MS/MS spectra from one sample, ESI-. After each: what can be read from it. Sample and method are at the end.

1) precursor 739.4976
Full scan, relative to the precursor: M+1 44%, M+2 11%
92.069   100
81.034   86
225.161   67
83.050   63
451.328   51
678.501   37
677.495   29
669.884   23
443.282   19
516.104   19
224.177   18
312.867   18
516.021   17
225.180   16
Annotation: No formula scored well. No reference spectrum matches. tR 1749 s. CE 77.

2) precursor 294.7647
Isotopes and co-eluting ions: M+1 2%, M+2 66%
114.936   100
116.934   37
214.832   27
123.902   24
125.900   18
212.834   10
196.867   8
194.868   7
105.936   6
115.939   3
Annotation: Likely inorganic or metal-containing ion. tR 1751 s. CE 77.

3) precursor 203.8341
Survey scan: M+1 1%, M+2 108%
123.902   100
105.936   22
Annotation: Likely inorganic or metal-containing ion. tR 1750 s. CE 77.

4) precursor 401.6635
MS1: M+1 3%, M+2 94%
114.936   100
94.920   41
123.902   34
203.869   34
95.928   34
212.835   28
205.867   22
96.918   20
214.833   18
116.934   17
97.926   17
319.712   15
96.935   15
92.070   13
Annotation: Likely inorganic or metal-containing ion. tR 1745 s. CE 77.

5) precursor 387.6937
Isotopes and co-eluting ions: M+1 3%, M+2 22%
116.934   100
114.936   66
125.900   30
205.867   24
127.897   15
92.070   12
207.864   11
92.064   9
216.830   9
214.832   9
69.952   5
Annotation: Likely inorganic or metal-containing ion. tR 1749 s. CE 77.

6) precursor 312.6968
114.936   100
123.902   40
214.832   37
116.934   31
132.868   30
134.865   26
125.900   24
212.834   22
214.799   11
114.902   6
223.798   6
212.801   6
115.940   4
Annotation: Likely inorganic or metal-containing ion. The spectrum may be mixed. tR 1744 s. CE 77.

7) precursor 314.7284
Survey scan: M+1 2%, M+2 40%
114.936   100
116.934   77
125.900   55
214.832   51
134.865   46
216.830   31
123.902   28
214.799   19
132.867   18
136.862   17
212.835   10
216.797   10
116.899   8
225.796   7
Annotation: Likely inorganic or metal-containing ion. tR 1752 s. CE 77.

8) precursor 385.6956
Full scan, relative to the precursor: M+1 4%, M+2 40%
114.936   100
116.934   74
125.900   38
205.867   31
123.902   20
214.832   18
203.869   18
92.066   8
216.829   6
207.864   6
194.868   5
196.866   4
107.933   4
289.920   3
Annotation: Likely inorganic or metal-containing ion. tR 1748 s. CE 77.

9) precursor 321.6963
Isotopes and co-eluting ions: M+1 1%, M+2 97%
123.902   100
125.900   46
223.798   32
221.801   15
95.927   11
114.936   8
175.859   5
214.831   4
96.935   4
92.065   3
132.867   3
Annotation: Likely inorganic or metal-containing ion. tR 1744 s. CE 77.

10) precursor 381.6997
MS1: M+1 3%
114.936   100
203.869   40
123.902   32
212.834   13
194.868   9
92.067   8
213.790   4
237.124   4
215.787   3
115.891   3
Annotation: Likely inorganic or metal-containing ion. tR 1748 s. CE 77.

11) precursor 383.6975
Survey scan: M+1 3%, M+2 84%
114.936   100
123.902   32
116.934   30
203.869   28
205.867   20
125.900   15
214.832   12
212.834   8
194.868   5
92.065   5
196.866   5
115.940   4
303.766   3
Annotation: Likely inorganic or metal-containing ion. tR 1748 s. CE 77.

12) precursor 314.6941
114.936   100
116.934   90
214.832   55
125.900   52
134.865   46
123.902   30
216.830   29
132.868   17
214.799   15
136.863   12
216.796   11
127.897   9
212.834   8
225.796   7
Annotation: Likely inorganic or metal-containing ion. The spectrum may be mixed. tR 1748 s. CE 77.

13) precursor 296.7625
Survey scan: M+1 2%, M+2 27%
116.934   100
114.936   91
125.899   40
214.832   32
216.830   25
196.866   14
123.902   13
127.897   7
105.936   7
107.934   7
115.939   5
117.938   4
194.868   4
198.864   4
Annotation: Likely inorganic or metal-containing ion. tR 1751 s. CE 77.

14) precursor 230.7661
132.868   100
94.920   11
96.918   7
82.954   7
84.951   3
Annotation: Likely inorganic or metal-containing ion. tR 1748 s. CE 77.

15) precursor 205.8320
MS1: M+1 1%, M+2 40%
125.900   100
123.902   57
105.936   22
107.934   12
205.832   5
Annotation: Likely inorganic or metal-containing ion. tR 1751 s. CE 77.

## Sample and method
Acquired on: Thermo Q Exactive Orbitrap
Sample: run type: pooled QC; method: MS/MS negative mode; material: Cultured cells; chromatography: HILIC; SeQuant ZIC-pHILIC (150 x 4.2 mm, 5 um)
Study: Chemoresistant Cancer Cell Lines are Characterized by Migratory, Amino Acid Metabolism, Protein Catabolism and IFN1 Signalling Perturbations
Repository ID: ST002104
